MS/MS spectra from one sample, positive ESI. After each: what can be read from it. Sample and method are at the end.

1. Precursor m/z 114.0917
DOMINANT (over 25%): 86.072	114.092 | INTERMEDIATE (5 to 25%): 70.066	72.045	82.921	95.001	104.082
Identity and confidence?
Ion formula C6H12NO+; adduct and structure open. This scan alone may not settle the call. The spectrum may be mixed. Elutes at 4.8 min. CE 35.

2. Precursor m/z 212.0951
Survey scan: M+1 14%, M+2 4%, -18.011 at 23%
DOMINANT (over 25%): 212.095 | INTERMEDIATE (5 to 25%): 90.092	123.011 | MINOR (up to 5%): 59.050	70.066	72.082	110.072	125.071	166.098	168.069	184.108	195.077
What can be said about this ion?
Best ion formula, uncertain: C7H18NO4S+. Elutes at 4.9 min. CE 35.
Peak assignments: m/z 59.050 C3H7O+ | m/z 70.066 C4H8N+ | m/z 72.082 C4H10N+ | m/z 90.092 C4H12NO+ | m/z 123.011 C3H7O3S+ | m/z 168.069 C5H14NO3S+ | m/z 212.095 C7H18NO4S+ (precursor)
Possible structures for C7H17NO4S [M]+ (probability): C[N+](C)(CCO)CCCS(=O)(=O)[O-]: 37% | none of these: 63%

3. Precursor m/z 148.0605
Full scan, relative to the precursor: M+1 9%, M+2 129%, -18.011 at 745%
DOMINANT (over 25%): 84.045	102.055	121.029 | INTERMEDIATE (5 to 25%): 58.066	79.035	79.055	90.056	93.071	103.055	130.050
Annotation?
Likely glutamic acid, NC(CCC(=O)O)C(=O)O (C5H9NO4, [M+H]+). Elutes at 4.8 min. CE 35.
Peak assignments: m/z 58.066 C3H8N+ | m/z 84.045 C4H6NO+ | m/z 90.056 C3H8NO2+ | m/z 102.055 C4H8NO2+ | m/z 130.050 C5H8NO3+
Possible structures for C5H9NO4 [M+H]+ (probability): glutamic acid, NC(CCC(=O)O)C(=O)O: 73% | none of these: 27%

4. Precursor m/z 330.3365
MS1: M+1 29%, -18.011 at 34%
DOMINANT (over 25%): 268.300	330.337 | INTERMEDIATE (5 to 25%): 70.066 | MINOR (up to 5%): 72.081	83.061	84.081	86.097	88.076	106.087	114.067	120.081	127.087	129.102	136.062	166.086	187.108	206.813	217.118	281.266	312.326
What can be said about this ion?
Best ion formula, uncertain: C20H44NO2+. Elutes at 4.8 min. CE 35.
Peak assignments: m/z 70.066 C4H8N+ | m/z 72.081 C4H10N+ | m/z 84.081 C5H10N+ | m/z 86.097 C5H12N+ | m/z 88.076 C4H10NO+ | m/z 106.087 C4H12NO2+ | m/z 268.300 C18H38N+ | m/z 312.326 C20H42NO+ | m/z 330.337 C20H44NO2+ (precursor)

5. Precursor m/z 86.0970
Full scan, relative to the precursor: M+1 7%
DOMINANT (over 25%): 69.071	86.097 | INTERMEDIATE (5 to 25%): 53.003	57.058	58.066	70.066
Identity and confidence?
Mass differences fit NH3 to 69.071, C2H4 to 58.066. By mass alone: 70.066 C4H8N+, 69.071 C5H9+. Often a marker: 70.066 (proline immonium); isomers are possible. Elutes at 4.9 min. CE 35.

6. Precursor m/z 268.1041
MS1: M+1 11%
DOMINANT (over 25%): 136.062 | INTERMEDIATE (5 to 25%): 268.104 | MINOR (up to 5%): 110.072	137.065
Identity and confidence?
Likely Adenosine, Nc1ncnc2c1ncn2C1OC(CO)C(O)C1O (C10H13N5O4, [M+H]+). Likely class: Purine nucleosides. Elutes at 4.9 min. CE 35.
Peak assignments: m/z 136.062 C5H6N5+ protonated adenine | m/z 268.104 C10H14N5O4+ (precursor)
Possible structures for C10H13N5O4 [M+H]+ (probability): Adenosine, Nc1ncnc2c1ncn2C1OC(CO)C(O)C1O: 71% | none of these: 29%

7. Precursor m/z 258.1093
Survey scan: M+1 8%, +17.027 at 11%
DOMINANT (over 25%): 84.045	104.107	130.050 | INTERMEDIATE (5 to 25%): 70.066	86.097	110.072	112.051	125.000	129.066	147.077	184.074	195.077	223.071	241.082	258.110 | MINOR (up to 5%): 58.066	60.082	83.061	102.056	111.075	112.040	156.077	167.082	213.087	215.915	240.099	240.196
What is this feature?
Best ion formula, uncertain: C8H21NO6P+. Elutes at 4.8 min. CE 35.
Peak assignments: m/z 70.066 C4H8N+ | m/z 84.045 C4H6NO+ | m/z 86.097 C5H12N+ | m/z 104.107 C5H14NO+ | m/z 125.000 C2H6O4P+ | m/z 130.050 C5H8NO3+ | m/z 184.074 C5H15NO4P+ | m/z 258.110 C8H21NO6P+ (precursor)

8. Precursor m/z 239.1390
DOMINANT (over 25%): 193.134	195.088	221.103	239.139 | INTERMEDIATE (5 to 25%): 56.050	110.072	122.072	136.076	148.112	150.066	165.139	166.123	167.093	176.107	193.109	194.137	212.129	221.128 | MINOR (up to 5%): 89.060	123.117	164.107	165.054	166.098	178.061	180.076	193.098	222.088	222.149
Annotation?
Likely NCCCNC(Cc1ccc(O)cc1)C(=O)O (C12H18N2O3, [M+H]+). The spectrum may be mixed. Elutes at 4.9 min. CE 35.

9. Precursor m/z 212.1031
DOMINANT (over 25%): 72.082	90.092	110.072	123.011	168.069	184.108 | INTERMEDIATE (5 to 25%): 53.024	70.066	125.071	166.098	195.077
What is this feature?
Mass differences fit CO to 184.108. By mass alone: 166.098 C8H12N3O+, 125.071 C6H9N2O+, 110.072 C5H8N3+, 90.092 C4H12NO+, 72.082 C4H10N+, 70.066 C4H8N+. Often a marker: 110.072 (histidine immonium); isomers are possible. The spectrum may be mixed. Elutes at 4.8 min. CE 35.

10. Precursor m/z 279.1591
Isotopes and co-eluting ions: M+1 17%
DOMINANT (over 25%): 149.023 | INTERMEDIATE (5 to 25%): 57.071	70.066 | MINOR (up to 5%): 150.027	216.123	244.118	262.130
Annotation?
Ion formula C16H23O4+; adduct and structure open. Likely class: Benzene and substituted derivatives. This scan alone may not settle the call. Elutes at 4.9 min. CE 35.
Peak assignments: m/z 57.071 C4H9+ | m/z 149.023 C8H5O3+
Possible structures for C16H22O4 [M+H]+ (probability): Dibutyl phthalate, CCCCOC(=O)c1ccccc1C(=O)OCCCC: 9% | Diisobutyl phthalate, CC(C)COC(=O)c1ccccc1C(=O)OCC(C)C: 6% | Octyl hydrogen phthalate, CCCCCCCCOC(=O)c1ccccc1C(=O)O: 6% | 2-Methyl butyl propyl phthalate, CCCOC(=O)c1ccccc1C(=O)OCC(C)CC: 3% | none of these: 76%

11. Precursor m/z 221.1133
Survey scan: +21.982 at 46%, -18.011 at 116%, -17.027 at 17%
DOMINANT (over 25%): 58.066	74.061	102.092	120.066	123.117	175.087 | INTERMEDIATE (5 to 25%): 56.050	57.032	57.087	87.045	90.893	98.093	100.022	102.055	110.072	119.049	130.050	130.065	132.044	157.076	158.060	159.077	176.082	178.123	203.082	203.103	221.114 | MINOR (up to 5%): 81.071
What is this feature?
Likely threonyl-threonine, CC(O)C(N)C(=O)NC(C(=O)O)C(C)O or a close isomer (C8H16N2O5, [M+H]+). Elutes at 4.8 min. CE 35.
Peak assignments: m/z 56.050 C3H6N+ | m/z 58.066 C3H8N+ | m/z 74.061 C3H8NO+ | m/z 81.071 C6H9+ | m/z 87.045 C4H7O2+ | m/z 102.055 C4H8NO2+ | m/z 102.092 C5H12NO+ | m/z 120.066 C4H10NO3+ | m/z 130.050 C5H8NO3+ | m/z 132.044 C8H6NO+ | m/z 159.077 C6H11N2O3+ | m/z 203.103 C8H15N2O4+ | m/z 221.114 C8H17N2O5+ (precursor)
Possible structures for C8H16N2O5 [M+H]+ (probability): threonyl-threonine, CC(O)C(N)C(=O)NC(C(=O)O)C(C)O: 70% | none of these: 30%

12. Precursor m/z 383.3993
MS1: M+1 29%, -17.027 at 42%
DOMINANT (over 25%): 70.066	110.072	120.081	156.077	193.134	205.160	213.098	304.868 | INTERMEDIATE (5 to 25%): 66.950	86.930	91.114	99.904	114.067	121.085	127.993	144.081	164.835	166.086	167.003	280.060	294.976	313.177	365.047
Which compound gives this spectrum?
Best ion formula, uncertain: C24H51N2O+. This ion alone may not settle the call. Much of the strong signal is not assigned to this ion. Elutes at 4.9 min. CE 35.

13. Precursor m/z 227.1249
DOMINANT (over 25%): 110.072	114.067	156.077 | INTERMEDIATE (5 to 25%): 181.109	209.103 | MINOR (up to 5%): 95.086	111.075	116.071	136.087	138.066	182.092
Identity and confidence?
[2M+H]+ of C4H7N3O; best candidate, uncertain: Creatinine, CN1CC(=O)NC1=N. This ion alone may not settle the call. The spectrum may be mixed. Elutes at 4.8 min. CE 35.
Peak assignments: m/z 110.072 C5H8N3+ | m/z 114.067 C4H8N3O+ | m/z 156.077 C6H10N3O2+

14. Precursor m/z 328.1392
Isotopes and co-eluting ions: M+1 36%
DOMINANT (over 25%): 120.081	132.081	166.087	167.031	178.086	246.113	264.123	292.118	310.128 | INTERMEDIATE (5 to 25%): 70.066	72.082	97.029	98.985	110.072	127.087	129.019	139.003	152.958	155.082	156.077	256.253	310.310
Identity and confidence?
Ion C15H22NO7+, likely [M+H]+ of C15H21NO7; structure open. Elutes at 4.9 min. CE 35.
Peak assignments: m/z 70.066 C4H8N+ | m/z 72.082 C4H10N+ | m/z 97.029 C5H5O2+ | m/z 120.081 C8H10N+ | m/z 129.019 C5H5O4+ | m/z 132.081 C9H10N+ | m/z 166.087 C9H12NO2+ | m/z 178.086 C10H12NO2+ | m/z 246.113 C14H16NO3+ | m/z 264.123 C14H18NO4+

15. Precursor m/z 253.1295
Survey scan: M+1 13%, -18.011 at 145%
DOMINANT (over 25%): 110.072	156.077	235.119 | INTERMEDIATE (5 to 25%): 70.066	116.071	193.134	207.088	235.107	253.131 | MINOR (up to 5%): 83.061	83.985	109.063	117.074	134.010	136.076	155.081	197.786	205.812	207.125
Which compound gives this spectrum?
[M+H]+ of C11H16N4O3; a weak lead is Histidylproline, NC(Cc1c[nH]cn1)C(=O)N1CCCC1C(=O)O or something close to it. Likely class: Carboxylic acids and derivatives. Elutes at 4.9 min. CE 35.
Peak assignments: m/z 70.066 C4H8N+ | m/z 110.072 C5H8N3+ | m/z 116.071 C5H10NO2+ | m/z 136.076 C8H10NO+ | m/z 156.077 C6H10N3O2+ | m/z 207.088 C9H11N4O2+ | m/z 207.125 C10H15N4O+ | m/z 235.119 C11H15N4O2+ | m/z 253.131 C11H17N4O3+ (precursor)
Possible structures for C11H16N4O3 [M+H]+ (probability): Histidylproline, NC(Cc1c[nH]cn1)C(=O)N1CCCC1C(=O)O: 43% | Pro-His, O=C(O)C(Cc1cnc[nH]1)NC(=O)C1CCCN1: 3% | none of these: 54%

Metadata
Source: Bacteroides thetaiotaomicron
Instrument: Thermo Q-Exactive HF
Study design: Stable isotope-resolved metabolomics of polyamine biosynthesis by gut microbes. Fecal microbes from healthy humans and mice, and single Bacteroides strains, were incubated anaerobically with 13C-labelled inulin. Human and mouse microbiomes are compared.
Method: HILIC-HRMS
Strain: ATCC 29148
Time: 24 h
Treatment: 13C-labelled inulin tracer
Material: microbial cells
Study: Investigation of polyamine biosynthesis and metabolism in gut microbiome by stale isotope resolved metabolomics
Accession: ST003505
